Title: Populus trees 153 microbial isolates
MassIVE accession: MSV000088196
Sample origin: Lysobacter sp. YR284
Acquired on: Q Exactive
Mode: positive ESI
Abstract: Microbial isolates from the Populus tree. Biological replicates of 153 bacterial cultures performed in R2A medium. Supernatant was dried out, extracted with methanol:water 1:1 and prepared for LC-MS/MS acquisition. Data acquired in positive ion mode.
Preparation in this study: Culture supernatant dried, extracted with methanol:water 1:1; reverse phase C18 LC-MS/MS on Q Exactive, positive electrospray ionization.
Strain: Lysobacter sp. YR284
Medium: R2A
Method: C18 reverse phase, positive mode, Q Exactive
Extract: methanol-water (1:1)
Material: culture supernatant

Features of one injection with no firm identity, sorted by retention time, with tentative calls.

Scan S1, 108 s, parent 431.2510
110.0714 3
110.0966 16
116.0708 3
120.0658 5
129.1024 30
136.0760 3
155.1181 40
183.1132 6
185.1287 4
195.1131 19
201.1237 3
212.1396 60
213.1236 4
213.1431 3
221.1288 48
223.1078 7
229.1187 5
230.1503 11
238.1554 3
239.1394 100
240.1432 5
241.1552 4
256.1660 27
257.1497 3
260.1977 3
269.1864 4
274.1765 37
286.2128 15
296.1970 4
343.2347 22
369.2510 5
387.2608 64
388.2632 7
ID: Ion formula probably C19H35N4O7+. This scan alone may not settle the call. Confidence 0.72.
Peak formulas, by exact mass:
387.2608 C18H35N4O5+
369.2510 C18H33N4O4+
343.2347 C16H31N4O4+
296.1970 C15H26N3O3+
286.2128 C14H28N3O3+
274.1765 C12H24N3O4+
269.1864 C14H25N2O3+
256.1660 C12H22N3O3+
241.1552 C12H21N2O3+
239.1394 C12H19N2O3+
230.1503 C10H20N3O3+
229.1187 C10H17N2O4+
223.1078 C11H15N2O3+
221.1288 C12H17N2O2+
212.1396 C10H18N3O2+
195.1131 C10H15N2O2+
183.1132 C9H15N2O2+
155.1181 C8H15N2O+
129.1024 C6H13N2O+
120.0658 C4H10NO3+
110.0966 C7H12N+

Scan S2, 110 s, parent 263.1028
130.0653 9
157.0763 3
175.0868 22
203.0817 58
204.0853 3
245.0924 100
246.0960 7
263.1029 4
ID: [M+H]+ of C13H14N2O4; a weak lead is O=C(O)CC1NC(=O)C(Cc2ccccc2)NC1=O or something close to it. Confidence 0.65.
Structure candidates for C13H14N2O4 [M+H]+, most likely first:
O=C(O)CC1NC(=O)C(Cc2ccccc2)NC1=O, p=0.65
not listed, p=0.35
Peak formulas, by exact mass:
263.1029 precursor
245.0924 C13H13N2O3+
203.0817 C11H11N2O2+
175.0868 C10H11N2O+
130.0653 C9H8N+

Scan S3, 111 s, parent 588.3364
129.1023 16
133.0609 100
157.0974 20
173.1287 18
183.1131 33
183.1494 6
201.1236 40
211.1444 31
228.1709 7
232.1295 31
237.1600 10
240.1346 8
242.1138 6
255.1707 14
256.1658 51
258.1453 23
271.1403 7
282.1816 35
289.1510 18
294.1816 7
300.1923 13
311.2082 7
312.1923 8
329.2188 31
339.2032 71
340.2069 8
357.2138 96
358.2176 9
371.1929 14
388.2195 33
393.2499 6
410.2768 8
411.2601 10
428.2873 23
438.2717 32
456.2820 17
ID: Fragments with one fitting formula: 173.1287 C8H17N2O2+, 157.0974 C7H13N2O2+, 129.1023 C6H13N2O+.

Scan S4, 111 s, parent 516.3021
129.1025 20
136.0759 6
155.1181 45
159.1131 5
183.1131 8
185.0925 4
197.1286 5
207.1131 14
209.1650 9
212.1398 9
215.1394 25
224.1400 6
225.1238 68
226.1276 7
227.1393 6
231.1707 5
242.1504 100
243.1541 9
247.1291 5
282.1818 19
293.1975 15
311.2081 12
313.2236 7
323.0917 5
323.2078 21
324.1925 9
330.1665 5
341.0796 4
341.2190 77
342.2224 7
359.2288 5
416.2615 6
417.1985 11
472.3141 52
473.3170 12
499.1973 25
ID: Fragments with one fitting formula: 159.1131 C7H15N2O2+, 155.1181 C8H15N2O+, 136.0759 C8H10NO+, 129.1025 C6H13N2O+.

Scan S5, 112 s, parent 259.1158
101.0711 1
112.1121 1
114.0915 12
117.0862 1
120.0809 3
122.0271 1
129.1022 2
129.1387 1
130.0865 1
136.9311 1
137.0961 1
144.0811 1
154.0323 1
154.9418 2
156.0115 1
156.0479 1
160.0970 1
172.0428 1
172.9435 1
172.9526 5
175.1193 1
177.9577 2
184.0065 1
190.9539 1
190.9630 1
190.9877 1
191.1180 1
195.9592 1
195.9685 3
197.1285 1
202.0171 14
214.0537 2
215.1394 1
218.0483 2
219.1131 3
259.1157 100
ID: Fragments with one fitting formula: 129.1022 C6H13N2O+, 120.0809 C8H10N+, 114.0915 C6H12NO+, 112.1121 C7H14N+, 101.0711 C4H9N2O+.

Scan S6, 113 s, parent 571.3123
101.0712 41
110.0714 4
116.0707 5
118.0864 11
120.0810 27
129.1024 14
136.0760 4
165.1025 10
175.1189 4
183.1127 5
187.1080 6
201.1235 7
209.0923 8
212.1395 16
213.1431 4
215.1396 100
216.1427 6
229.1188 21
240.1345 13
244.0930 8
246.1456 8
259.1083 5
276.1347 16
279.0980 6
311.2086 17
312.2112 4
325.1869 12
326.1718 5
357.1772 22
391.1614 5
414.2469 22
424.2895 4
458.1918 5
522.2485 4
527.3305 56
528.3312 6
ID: Fragments with one fitting formula: 165.1025 C9H13N2O+, 129.1024 C6H13N2O+, 120.0810 C8H10N+, 118.0864 C5H12NO2+, 101.0712 C4H9N2O+.

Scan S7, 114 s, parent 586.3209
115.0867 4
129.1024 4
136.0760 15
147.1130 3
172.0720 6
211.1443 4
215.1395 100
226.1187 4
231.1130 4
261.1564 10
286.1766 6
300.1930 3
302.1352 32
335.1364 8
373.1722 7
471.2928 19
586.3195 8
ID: Ion formula probably C25H44N7O9+. This ion alone may not settle the call. Confidence 0.52.
Peak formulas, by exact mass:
586.3195 precursor
471.2928 C21H39N6O6+
373.1722 C15H25N4O7+
286.1766 C13H24N3O4+
261.1564 C10H21N4O4+
215.1395 C10H19N2O3+
211.1443 C11H19N2O2+
172.0720 C6H10N3O3+
136.0760 C8H10NO+
129.1024 C6H13N2O+

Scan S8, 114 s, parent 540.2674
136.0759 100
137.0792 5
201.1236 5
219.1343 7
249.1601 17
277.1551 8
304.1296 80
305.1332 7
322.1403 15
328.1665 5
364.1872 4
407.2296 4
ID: Ion formula probably C24H38N5O9+. Confidence 0.53.
Peak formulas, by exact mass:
364.1872 C18H26N3O5+
328.1665 C18H22N3O3+
322.1403 C15H20N3O5+
304.1296 C15H18N3O4+
277.1551 C15H21N2O3+
249.1601 C14H21N2O2+
219.1343 C9H19N2O4+
201.1236 C9H17N2O3+
136.0759 C8H10NO+

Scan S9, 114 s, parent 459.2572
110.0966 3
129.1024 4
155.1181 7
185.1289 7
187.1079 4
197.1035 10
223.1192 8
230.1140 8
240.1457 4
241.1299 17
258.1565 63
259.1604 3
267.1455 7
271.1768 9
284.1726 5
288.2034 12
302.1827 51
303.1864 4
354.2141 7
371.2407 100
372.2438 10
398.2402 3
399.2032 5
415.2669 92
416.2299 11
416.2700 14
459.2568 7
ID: Candidate ion formulas, none certain: C19H35N6O7+, score 0.15. Losses from the precursor: CO2 to 415.2669. Fragments with one fitting formula: 155.1181 C8H15N2O+.

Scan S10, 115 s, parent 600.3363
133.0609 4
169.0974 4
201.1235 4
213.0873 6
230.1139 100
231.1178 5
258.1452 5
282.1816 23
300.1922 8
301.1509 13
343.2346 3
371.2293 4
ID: Ion formula probably C26H46N7O9+. This ion alone may not settle the call. Confidence 0.61.
Peak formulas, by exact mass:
301.1509 C12H21N4O5+
300.1922 C14H26N3O4+
282.1816 C14H24N3O3+
258.1452 C11H20N3O4+
230.1139 C9H16N3O4+
213.0873 C9H13N2O4+
133.0609 C4H9N2O3+

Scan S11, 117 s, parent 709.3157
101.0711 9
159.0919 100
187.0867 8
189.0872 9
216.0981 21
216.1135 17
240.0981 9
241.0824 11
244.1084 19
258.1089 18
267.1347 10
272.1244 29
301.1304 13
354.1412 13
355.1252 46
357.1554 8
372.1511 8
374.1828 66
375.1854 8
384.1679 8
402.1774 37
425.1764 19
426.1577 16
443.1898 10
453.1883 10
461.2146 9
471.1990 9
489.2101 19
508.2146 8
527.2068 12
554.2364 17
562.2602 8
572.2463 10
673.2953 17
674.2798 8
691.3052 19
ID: Candidate ion formulas, none certain: C29H49N4O16+, score 0.09. Losses from the precursor: H2O to 691.3052, 2 H2O to 673.2953. Fragments with one fitting formula: 159.0919 C10H11N2+, 101.0711 C4H9N2O+.

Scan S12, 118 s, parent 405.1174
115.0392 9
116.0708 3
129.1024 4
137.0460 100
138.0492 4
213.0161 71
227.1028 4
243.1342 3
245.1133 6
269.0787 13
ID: Candidate ion formulas, none certain: C14H22N4O8P+, score 0.25. Fragments with one fitting formula: 137.0460 C5H5N4O+, 115.0392 C5H7O3+.

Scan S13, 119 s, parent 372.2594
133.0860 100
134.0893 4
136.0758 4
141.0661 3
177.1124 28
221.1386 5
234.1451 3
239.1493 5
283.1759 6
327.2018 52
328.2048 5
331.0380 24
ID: Ion formula probably C16H38NO8+. Confidence 0.57.
Structure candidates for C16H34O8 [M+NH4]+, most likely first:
CCOCCOCCOCCOCCOCCOCCOCCO, p=0.28
CCC(O)COCCOCCOCCOCCOCCOCCO, p=0.05
not listed, p=0.67
Peak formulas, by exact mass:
327.2018 C14H31O8+
283.1759 C12H27O7+
239.1493 C10H23O6+
177.1124 C8H17O4+
133.0860 C6H13O3+

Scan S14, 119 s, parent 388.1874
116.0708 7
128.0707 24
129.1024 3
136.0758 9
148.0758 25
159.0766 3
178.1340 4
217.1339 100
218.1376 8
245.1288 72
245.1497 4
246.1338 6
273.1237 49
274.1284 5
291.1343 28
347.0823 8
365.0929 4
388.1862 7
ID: Ion formula probably C20H26N3O5+. Confidence 0.79.
Peak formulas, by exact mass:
388.1862 precursor
291.1343 C15H19N2O4+
273.1237 C15H17N2O3+
245.1288 C14H17N2O2+
217.1339 C13H17N2O+
148.0758 C9H10NO+
136.0758 C8H10NO+
128.0707 C6H10NO2+
116.0708 C5H10NO2+

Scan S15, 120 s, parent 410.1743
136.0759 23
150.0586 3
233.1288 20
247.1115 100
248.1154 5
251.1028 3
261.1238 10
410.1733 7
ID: Likely formula C19H27N3O5S ([M+H]+, ion C19H28N3O5S+). Confidence 0.76.
Structure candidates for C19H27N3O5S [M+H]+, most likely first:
Tyr-Pro-Met, CSCCC(NC(=O)C1CCCN1C(=O)C(N)Cc1ccc(O)cc1)C(=O)O, p=0.12
CCOC(=O)C(CS)NC(=O)C1CCCN1C(=O)C(N)Cc1ccc(O)cc1 (in silico), p=0.04
not listed, p=0.84
Peak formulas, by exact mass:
410.1733 precursor
261.1238 C14H17N2O3+
233.1288 C13H17N2O2+
136.0759 C8H10NO+
